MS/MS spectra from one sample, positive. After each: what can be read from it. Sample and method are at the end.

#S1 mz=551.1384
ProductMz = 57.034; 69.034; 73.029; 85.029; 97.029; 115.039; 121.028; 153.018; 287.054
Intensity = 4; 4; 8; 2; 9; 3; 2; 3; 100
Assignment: Peaks explained: 287.054 C15H11O6+, 97.029 C5H5O2+, 73.029 C3H5O2+. [M+H]+ of C25H26O14; a weak lead is O=c1c(OC2OC(CO)C(O)C2OC2OCC(O)C(O)C2O)c(-c2ccc(O)cc2)oc2cc(O)cc(O)c12 or something close to it. Energy setting: 27.5.
Possible structures for C25H26O14 [M+H]+ (probability): O=c1c(OC2OC(CO)C(O)C2OC2OCC(O)C(O)C2O)c(-c2ccc(O)cc2)oc2cc(O)cc(O)c12 (15%); O=c1c(OC2OCC(O)C(O)C2OC2OCC(O)C(O)C2O)c(-c2ccc(O)cc2)oc2cc(O)cc(O)c12 (4%); not listed (81%)

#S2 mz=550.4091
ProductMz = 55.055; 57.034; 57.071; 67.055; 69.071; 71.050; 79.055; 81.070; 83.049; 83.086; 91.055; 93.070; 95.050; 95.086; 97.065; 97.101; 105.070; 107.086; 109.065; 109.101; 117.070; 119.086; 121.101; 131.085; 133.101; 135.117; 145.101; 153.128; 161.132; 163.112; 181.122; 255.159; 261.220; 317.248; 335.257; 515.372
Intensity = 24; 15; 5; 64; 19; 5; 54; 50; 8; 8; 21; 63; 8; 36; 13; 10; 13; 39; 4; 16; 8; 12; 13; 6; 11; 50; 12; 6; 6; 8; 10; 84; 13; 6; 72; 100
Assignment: Neutral losses: H2O + NH3 to 515.372. Fragment formulas: 515.372 C32H51O5+, 335.257 C21H35O3+, 255.159 C14H23O4+, 93.070 C7H9+, 79.055 C6H7+, 67.055 C5H7+. Ion formula probably C32H56NO6+. Energy setting: 27.5.

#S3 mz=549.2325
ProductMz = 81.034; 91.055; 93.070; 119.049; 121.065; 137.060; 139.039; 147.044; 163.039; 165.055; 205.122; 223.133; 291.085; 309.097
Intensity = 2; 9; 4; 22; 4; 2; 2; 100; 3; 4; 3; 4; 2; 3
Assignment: Ion C28H37O11+, likely [M+H]+ of C28H36O11; structure open. Energy setting: 27.5.

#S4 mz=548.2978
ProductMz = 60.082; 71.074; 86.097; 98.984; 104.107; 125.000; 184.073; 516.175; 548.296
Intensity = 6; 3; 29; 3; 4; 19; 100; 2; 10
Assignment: Low-mass fragments fit 86.097 C5H12N+. Ranked ion formulas (unconfirmed): C26H47NO9P+, score 0.83; C31H43NNaO6+, score 0.13. Top candidate: [M+H]+ of C26H46NO9P. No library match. Energy setting: 27.5.

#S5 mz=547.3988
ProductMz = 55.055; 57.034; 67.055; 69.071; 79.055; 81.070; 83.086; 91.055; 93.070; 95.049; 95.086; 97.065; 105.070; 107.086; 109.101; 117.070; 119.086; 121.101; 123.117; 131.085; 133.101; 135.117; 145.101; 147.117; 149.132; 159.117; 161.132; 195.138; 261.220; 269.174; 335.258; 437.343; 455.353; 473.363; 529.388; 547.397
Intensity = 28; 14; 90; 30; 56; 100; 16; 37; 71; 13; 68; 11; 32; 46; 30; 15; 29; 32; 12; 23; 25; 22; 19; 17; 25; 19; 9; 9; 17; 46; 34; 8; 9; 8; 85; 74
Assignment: Neutral losses: H2O to 529.388. Main product ions: 529.388 C33H53O5+, 81.070 C6H9+, 67.055 C5H7+. Ion formula probably C33H55O6+. Energy setting: 27.5.

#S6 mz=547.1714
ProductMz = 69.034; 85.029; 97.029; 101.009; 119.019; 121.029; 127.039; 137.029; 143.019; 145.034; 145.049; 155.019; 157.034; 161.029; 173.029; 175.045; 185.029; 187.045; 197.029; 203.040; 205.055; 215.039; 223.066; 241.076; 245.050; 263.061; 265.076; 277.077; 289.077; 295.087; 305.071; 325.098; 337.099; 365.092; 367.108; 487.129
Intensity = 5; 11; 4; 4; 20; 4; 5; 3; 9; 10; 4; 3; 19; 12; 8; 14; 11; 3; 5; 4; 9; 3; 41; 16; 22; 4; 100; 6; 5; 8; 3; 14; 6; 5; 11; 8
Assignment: Neutral losses: C6H12O6 to 367.108, C12H20O10 to 223.066. Low-mass fragments fit 127.039 C6H7O3+, 85.029 C4H5O2+, 69.034 C4H5O+. Ranked ion formulas (unconfirmed): C24H32N2NaO9S+, score 0.15. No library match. Energy setting: 27.5.

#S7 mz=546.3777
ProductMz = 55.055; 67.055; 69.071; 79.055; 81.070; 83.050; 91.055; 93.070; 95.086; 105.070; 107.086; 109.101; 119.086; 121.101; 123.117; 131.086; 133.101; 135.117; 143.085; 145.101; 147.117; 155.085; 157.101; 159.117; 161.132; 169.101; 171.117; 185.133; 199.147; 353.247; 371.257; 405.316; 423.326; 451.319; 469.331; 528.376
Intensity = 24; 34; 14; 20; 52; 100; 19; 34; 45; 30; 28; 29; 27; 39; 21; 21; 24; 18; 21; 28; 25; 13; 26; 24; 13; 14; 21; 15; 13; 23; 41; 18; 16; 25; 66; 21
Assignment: Ranked ion formulas (unconfirmed): C32H52NO6+, score 0.86. Under C32H52NO6+: assigned ions: 469.331 C30H45O4+, 371.257 C24H35O3+, 121.101 C9H13+, 95.086 C7H11+, 83.050 C5H7O+, 81.070 C6H9+. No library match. Energy setting: 27.5.

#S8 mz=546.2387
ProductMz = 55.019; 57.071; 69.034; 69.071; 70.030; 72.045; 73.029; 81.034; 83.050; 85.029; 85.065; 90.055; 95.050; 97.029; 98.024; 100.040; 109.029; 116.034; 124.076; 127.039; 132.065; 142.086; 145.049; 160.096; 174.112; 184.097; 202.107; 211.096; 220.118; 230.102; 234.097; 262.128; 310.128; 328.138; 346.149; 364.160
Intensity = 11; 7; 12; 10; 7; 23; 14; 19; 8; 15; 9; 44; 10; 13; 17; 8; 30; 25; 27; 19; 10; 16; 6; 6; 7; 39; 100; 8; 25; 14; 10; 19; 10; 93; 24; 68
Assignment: Low-mass fragments fit 124.076 C7H10NO+, 109.029 C6H5O2+, 90.055 C3H8NO2+. Ranked ion formulas (unconfirmed): C25H42NO8P2+, score 0.34. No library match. Energy setting: 27.5.

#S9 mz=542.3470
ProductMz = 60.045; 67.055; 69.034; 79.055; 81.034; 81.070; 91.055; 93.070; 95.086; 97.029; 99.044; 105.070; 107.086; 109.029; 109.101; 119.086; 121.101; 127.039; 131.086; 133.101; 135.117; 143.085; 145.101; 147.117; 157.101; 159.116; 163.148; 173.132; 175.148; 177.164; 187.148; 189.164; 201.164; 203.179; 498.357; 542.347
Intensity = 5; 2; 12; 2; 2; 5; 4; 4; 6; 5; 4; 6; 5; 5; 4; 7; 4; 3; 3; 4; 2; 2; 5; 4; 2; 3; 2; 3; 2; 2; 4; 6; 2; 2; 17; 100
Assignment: Neutral losses: CO2 to 498.357. Fragment formulas: 498.357 C31H48NO4+, 69.034 C4H5O+. Ion formula probably C32H48NO6+. Energy setting: 27.5.

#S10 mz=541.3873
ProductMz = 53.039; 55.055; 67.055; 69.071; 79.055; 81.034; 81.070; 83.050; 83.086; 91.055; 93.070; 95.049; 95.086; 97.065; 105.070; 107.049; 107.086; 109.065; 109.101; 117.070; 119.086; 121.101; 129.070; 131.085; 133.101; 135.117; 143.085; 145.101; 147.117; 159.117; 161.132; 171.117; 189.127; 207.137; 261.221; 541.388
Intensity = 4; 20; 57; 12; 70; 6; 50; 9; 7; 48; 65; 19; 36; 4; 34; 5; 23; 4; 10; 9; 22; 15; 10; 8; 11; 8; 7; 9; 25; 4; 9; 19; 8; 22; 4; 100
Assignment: Peaks explained: 93.070 C7H9+, 79.055 C6H7+, 67.055 C5H7+. Ion formula probably C34H53O5+. Energy setting: 27.5.

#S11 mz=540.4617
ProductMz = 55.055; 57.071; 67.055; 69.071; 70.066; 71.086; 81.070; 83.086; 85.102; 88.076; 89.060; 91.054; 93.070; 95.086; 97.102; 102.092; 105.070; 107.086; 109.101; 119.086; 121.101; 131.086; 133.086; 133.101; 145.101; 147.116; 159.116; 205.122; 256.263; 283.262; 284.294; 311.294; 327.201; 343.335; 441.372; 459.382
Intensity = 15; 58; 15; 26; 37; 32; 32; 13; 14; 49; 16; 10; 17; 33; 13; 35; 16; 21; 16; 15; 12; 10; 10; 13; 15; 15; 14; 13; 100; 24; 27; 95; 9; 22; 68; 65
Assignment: Ion formula probably C32H62NO5+. The call may need more than this one scan. Energy setting: 27.5.

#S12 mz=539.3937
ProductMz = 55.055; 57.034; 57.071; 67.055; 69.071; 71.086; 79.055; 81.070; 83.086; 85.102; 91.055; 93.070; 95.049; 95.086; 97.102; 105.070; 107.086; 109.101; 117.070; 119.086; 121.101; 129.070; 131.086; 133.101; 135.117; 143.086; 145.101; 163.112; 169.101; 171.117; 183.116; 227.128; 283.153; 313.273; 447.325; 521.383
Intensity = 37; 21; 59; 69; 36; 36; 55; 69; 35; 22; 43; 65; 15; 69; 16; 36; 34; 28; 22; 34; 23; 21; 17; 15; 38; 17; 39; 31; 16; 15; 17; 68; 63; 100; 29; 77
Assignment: Main product ions: 521.383 C31H53O6+, 313.273 C19H37O3+. Ion formula probably C31H55O7+. Energy setting: 27.5.

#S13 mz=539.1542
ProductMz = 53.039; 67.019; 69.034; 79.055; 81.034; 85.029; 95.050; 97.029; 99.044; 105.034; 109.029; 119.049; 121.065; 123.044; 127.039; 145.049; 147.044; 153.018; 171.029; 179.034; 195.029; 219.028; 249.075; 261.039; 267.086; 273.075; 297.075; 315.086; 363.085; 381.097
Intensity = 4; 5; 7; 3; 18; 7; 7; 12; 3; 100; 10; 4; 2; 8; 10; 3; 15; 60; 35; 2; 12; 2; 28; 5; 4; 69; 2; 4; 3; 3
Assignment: Fragment formulas: 273.075 C15H13O5+, 171.029 C7H7O5+, 153.018 C7H5O4+, 105.034 C7H5O+. [M+H]+ of C28H26O11; probably O=C(OCC1OC(Oc2cc(O)c3c(c2)OC(c2ccc(O)cc2)CC3=O)C(O)C(O)C1O)c1ccccc1 or a near isomer. Class: Flavonoids. Energy setting: 27.5.
Possible structures for C28H26O11 [M+H]+ (probability): O=C(OCC1OC(Oc2cc(O)c3c(c2)OC(c2ccc(O)cc2)CC3=O)C(O)C(O)C1O)c1ccccc1 (73%); not listed (27%)

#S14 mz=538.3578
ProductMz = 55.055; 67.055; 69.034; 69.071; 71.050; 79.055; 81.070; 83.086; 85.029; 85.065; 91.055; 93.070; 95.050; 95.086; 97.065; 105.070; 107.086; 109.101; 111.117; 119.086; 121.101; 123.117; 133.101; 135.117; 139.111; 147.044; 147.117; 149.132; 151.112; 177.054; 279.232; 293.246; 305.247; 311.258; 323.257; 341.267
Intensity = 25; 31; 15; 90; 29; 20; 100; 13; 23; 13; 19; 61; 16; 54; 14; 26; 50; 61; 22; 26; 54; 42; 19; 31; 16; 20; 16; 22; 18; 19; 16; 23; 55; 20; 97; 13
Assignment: Fragments: 109.101 C8H13+, 93.070 C7H9+, 81.070 C6H9+, 69.071 C5H9+. Ion C26H52NO10+, likely [M+NH4]+ of C26H48O10; structure open. Energy setting: 27.5.

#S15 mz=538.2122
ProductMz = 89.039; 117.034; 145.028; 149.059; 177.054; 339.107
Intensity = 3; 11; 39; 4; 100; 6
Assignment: Assigned ions: 177.054 C10H9O3+, 145.028 C9H5O2+, 117.034 C8H5O+. Ion formula probably C22H36NO14+. Energy setting: 27.5.

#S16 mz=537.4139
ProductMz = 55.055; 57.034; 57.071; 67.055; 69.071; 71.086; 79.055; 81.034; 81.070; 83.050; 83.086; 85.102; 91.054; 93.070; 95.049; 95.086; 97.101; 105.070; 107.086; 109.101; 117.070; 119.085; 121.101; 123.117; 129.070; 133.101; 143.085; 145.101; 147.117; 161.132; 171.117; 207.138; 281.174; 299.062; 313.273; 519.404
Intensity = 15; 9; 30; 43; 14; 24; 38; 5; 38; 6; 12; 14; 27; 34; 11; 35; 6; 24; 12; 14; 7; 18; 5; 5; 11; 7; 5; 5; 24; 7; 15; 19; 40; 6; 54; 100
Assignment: Neutral losses: H2O to 519.404. Fragment formulas: 519.404 C32H55O5+, 313.273 C19H37O3+, 67.055 C5H7+. Ion formula probably C32H57O6+. Energy setting: 27.5.
